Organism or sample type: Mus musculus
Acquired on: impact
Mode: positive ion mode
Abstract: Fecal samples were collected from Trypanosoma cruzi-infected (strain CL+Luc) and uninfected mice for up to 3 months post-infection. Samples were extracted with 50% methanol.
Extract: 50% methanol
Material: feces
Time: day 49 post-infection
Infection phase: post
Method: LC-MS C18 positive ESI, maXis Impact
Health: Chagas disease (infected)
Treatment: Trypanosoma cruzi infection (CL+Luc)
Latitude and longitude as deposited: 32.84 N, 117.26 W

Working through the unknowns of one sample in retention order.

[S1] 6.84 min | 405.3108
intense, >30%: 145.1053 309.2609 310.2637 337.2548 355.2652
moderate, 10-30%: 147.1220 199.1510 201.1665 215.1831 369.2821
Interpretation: Tentative composition C27H42NaO+. Another ion of the same compound would help confirm this. Much of the strong signal is not assigned to this ion.

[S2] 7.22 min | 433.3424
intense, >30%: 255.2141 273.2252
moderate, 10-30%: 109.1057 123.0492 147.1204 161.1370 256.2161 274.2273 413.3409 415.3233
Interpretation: Ranked ion formulas (unconfirmed): C26H45N2O3+ 0.09.

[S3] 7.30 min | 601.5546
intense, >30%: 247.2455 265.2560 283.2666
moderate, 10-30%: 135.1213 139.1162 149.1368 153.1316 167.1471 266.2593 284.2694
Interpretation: Ranked ion formulas (unconfirmed): C40H73O3+ 0.10.

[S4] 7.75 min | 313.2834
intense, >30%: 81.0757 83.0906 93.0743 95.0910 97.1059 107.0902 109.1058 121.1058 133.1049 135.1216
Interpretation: Tentative composition C18H37N2O2+. A better scan would help confirm this. Much of the strong signal is not assigned to this ion.

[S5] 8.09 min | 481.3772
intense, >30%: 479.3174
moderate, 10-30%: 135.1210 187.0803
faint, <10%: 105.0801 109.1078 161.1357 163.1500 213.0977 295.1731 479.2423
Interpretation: Likely siloxane background ion. A better scan would help confirm this.

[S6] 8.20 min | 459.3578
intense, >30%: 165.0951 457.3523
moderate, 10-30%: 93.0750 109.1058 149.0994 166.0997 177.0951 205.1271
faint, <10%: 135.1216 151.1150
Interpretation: No annotation.

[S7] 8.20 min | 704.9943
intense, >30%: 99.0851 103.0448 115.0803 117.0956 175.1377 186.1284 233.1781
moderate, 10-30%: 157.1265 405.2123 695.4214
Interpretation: Ranked ion formulas (unconfirmed): C19H22BrF3KN4O14+ 0.50.

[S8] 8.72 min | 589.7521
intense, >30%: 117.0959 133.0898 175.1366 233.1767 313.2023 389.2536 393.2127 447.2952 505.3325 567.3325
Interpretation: No confident match or formula.

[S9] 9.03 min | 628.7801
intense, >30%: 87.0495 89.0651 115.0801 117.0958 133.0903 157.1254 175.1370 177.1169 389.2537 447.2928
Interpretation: Likely siloxane background ion. A better scan would help confirm this.

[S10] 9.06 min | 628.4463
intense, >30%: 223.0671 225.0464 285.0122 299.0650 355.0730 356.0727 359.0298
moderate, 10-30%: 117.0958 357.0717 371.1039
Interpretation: Likely siloxane background ion.

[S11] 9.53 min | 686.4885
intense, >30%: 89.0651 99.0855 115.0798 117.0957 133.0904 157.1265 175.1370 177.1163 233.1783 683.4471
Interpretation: Tentative composition C37H68NO10+. Another ion of the same compound would help confirm this.

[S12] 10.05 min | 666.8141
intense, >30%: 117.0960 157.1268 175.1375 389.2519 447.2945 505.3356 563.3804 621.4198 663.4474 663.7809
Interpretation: Likely inorganic or metal-containing ion. A better scan would help confirm this.

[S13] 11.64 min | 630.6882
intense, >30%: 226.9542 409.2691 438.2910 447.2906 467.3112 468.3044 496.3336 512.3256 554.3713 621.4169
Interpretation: Likely inorganic or metal-containing ion. A better scan would help confirm this.

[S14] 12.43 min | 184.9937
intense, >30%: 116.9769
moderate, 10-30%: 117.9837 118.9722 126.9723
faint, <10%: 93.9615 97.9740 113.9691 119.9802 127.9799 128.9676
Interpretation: Likely inorganic or metal-containing ion.

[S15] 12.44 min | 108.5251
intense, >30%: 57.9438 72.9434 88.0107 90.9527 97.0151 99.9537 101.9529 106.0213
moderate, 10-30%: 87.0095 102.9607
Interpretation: Likely inorganic or metal-containing ion.
